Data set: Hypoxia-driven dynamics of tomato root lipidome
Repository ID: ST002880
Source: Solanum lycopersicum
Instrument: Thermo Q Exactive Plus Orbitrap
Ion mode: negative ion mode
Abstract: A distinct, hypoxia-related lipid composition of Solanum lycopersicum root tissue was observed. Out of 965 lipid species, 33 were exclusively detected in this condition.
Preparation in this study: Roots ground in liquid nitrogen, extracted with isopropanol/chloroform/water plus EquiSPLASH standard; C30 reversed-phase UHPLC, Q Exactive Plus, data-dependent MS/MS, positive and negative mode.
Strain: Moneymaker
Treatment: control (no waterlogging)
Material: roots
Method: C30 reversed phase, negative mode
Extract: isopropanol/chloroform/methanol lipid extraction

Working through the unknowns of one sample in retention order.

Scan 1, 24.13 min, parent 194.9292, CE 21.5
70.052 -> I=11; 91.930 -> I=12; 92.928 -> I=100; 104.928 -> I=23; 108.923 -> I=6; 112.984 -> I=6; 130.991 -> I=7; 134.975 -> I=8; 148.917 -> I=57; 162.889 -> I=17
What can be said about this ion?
Likely inorganic or metal-containing ion. The spectrum may be mixed.

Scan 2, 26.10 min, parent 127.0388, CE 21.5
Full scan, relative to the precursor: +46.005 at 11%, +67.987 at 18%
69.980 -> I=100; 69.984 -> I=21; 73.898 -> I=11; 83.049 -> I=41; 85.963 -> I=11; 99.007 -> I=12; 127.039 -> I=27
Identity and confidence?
Losses from the precursor: C2H4 to 99.007, CO2 to 83.049. No confident formula. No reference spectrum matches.

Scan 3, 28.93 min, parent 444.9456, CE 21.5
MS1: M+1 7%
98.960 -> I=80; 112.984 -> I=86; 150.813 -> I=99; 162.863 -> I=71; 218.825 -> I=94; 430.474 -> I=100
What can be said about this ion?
Likely inorganic or metal-containing ion.

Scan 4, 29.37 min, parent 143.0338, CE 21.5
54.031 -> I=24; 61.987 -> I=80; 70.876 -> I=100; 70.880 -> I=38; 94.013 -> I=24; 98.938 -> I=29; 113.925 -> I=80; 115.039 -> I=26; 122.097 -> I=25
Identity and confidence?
No confident formula. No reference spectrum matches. The spectrum may be mixed.

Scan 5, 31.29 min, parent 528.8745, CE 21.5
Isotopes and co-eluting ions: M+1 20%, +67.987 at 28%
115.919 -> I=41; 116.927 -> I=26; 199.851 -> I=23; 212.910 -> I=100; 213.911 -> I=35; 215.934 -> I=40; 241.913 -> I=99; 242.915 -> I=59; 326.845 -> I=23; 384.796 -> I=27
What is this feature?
Likely inorganic or metal-containing ion.

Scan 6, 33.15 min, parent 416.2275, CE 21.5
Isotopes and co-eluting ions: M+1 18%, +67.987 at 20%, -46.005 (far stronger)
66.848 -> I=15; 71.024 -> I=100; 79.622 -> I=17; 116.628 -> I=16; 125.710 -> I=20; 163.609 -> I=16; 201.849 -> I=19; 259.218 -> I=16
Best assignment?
Tentative composition C23H31N2O5-. The selected precursor is its M+1 isotope peak.

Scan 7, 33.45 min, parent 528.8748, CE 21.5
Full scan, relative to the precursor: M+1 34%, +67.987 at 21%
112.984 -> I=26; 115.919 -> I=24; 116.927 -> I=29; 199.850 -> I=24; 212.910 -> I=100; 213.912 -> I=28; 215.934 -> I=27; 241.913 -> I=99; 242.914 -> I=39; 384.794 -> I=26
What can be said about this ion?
Likely inorganic or metal-containing ion.

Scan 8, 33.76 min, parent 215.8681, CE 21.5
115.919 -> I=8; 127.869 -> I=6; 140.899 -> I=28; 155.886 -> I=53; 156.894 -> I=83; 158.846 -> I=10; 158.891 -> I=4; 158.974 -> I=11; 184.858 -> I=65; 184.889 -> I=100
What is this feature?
Likely inorganic or metal-containing ion. The spectrum may be mixed.

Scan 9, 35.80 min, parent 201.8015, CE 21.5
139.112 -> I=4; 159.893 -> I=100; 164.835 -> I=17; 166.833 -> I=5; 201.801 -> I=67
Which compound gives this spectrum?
Likely inorganic or metal-containing ion. The spectrum may be mixed.

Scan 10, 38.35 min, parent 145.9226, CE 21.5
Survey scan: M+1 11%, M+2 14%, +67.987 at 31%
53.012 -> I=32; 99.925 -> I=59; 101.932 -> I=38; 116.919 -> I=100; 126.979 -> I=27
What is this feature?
Likely inorganic or metal-containing ion.

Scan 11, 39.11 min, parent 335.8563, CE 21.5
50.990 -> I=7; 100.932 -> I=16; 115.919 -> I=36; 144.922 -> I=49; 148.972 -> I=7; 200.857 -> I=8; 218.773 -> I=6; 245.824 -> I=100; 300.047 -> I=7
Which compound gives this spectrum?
Likely inorganic or metal-containing ion. The spectrum may be mixed.

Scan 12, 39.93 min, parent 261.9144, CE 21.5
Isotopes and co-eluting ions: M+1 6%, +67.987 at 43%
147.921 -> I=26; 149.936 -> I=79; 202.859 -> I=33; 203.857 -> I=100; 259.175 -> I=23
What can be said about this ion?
Likely inorganic or metal-containing ion.

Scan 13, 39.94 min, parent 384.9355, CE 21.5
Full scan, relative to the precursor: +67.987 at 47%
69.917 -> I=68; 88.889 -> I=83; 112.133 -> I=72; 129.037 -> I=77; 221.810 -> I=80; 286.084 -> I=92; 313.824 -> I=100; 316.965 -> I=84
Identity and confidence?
Likely inorganic or metal-containing ion.

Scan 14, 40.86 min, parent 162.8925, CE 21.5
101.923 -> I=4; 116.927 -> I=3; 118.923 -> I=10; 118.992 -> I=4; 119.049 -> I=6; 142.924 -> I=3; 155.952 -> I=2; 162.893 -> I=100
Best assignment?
Likely inorganic or metal-containing ion. This scan alone may not settle the call. The spectrum may be mixed.
